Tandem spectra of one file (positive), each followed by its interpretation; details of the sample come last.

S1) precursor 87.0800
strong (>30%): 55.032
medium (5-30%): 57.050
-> Best ion formula, uncertain: C5H11O+. This scan alone may not settle the call. Much of the strong signal is not assigned to this ion. Eluted at 801 s.

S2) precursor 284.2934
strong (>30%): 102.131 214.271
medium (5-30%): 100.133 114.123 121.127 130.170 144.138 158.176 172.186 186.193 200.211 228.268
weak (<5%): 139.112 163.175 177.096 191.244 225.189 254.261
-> Best ion formula, uncertain: C18H38NO+. This scan alone may not settle the call. Much of the strong signal is not assigned to this ion. Eluted at 801 s.

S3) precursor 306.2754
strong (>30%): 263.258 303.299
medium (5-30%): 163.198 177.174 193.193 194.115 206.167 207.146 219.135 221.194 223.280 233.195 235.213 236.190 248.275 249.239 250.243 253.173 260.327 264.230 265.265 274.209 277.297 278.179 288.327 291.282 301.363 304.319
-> Best ion formula, uncertain: C18H37NNaO+. This ion alone may not settle the call. Much of the strong signal is not assigned to this ion. Eluted at 802 s.

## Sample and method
MS platform: LTQ Orbitrap Velos (Thermo Scientific)
Run type: pooled QC
Dataset: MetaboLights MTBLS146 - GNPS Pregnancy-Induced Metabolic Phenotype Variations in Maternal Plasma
Tags: Homo sapiens
